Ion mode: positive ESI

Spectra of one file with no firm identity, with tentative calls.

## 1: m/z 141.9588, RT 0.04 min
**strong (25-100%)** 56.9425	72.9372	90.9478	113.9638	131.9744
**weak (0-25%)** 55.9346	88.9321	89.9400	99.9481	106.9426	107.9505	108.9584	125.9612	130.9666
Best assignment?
Reads as inorganic or metal-containing ion. Estimated probability 0.80.

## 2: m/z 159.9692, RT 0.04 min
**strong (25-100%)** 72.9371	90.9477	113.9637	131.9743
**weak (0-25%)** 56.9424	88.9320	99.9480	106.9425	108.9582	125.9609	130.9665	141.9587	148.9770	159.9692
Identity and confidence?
Reads as inorganic or metal-containing ion. Estimated probability 0.80.

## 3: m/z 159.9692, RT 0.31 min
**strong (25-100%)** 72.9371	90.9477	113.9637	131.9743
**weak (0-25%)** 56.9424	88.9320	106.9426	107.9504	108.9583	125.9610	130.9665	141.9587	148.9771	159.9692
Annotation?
Reads as inorganic or metal-containing ion. Estimated probability 0.80.

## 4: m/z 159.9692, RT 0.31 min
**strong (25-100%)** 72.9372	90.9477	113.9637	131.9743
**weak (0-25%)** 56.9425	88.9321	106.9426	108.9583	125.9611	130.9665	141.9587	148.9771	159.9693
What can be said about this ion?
Reads as inorganic or metal-containing ion. Estimated probability 0.80.

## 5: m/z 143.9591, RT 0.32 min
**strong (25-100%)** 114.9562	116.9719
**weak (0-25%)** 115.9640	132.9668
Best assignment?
Reads as inorganic or metal-containing ion. Estimated probability 0.80.

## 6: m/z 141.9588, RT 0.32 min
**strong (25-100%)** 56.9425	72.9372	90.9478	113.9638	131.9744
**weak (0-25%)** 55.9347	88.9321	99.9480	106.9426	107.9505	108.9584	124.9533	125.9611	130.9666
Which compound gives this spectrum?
Reads as inorganic or metal-containing ion. Estimated probability 0.80.

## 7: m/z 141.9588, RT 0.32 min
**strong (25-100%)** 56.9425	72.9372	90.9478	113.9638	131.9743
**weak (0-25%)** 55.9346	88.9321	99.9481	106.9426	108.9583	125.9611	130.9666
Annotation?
Reads as inorganic or metal-containing ion. Estimated probability 0.80.

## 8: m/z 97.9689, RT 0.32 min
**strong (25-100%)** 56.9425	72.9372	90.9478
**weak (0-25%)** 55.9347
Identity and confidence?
Reads as inorganic or metal-containing ion. Estimated probability 0.80.

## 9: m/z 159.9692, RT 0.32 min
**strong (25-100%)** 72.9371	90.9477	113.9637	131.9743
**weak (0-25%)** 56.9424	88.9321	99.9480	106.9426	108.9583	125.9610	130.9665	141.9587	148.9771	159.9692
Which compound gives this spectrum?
Reads as inorganic or metal-containing ion. Estimated probability 0.80.

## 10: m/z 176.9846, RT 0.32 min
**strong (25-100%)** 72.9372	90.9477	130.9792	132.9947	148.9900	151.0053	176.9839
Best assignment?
Likely iron adduct ion: FeC4H9O4+. Estimated probability 0.96.

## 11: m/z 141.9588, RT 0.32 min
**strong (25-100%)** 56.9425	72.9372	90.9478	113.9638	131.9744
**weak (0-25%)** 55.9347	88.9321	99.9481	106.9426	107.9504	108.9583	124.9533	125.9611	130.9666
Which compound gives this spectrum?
Reads as inorganic or metal-containing ion. Estimated probability 0.80.

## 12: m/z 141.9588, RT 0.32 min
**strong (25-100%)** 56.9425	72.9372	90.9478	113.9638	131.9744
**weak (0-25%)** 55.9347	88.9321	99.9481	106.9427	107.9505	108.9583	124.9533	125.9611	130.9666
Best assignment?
Reads as inorganic or metal-containing ion. Estimated probability 0.80.

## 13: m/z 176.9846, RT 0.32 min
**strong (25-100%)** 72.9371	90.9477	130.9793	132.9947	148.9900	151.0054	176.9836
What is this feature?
Likely iron adduct ion: FeC4H9O4+. Estimated probability 0.96.

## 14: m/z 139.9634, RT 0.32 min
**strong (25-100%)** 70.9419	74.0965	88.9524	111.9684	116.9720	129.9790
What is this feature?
Reads as inorganic or metal-containing ion. Estimated probability 0.80.

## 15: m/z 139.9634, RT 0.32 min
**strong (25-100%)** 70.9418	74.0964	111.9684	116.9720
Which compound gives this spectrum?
Reads as inorganic or metal-containing ion. Estimated probability 0.80.

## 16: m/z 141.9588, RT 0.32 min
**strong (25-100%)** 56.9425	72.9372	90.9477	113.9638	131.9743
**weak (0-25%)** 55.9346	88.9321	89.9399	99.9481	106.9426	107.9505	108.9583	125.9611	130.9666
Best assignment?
Reads as inorganic or metal-containing ion. Estimated probability 0.80.

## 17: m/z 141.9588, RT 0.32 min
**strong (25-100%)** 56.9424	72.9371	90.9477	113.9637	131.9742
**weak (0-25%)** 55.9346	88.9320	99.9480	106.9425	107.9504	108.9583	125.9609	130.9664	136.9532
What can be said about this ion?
Reads as inorganic or metal-containing ion. Estimated probability 0.80.

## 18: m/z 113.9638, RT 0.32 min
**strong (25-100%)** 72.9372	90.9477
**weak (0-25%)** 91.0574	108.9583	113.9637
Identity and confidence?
Likely iron adduct ion: FeC2H4NO+. Estimated probability 0.97.

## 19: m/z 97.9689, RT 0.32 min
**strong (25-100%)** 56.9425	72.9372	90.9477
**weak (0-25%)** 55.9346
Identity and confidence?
Reads as inorganic or metal-containing ion. Estimated probability 0.80.

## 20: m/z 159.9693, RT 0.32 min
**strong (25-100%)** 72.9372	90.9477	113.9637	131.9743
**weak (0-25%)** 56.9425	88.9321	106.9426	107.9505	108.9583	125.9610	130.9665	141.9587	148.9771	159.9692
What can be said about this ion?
Reads as inorganic or metal-containing ion. Estimated probability 0.80.

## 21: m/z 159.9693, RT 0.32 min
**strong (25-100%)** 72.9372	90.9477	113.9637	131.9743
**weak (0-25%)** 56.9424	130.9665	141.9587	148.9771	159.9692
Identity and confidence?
Reads as inorganic or metal-containing ion. Estimated probability 0.80.

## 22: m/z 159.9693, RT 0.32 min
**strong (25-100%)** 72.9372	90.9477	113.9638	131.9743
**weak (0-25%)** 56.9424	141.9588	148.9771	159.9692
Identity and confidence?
Reads as inorganic or metal-containing ion. Estimated probability 0.80.

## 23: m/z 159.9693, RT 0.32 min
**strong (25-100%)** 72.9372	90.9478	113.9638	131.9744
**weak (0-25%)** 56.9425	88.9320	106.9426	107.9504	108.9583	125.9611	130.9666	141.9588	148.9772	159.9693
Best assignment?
Reads as inorganic or metal-containing ion. Estimated probability 0.80.

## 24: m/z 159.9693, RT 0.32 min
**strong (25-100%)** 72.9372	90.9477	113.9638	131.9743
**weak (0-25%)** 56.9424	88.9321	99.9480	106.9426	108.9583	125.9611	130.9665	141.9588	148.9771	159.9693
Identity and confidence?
Reads as inorganic or metal-containing ion. Estimated probability 0.80.

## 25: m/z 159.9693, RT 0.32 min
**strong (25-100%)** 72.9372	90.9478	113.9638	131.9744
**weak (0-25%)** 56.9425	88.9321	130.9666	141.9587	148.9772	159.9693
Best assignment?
Reads as inorganic or metal-containing ion. Estimated probability 0.80.

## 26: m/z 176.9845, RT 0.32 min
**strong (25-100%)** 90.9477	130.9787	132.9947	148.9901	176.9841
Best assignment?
Likely iron adduct ion: FeC4H9O4+. Estimated probability 0.78.

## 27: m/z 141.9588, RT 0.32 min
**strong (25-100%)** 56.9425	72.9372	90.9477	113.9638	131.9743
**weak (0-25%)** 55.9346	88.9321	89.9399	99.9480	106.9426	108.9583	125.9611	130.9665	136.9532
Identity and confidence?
Reads as inorganic or metal-containing ion. Estimated probability 0.80.

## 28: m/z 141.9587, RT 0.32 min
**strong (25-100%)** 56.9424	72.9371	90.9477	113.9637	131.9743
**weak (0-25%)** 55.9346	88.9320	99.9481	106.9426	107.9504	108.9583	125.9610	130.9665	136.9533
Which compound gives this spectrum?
Reads as inorganic or metal-containing ion. Estimated probability 0.80.

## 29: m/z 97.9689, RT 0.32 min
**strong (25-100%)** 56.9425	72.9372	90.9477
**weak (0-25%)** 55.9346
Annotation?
Reads as inorganic or metal-containing ion. Estimated probability 0.80.
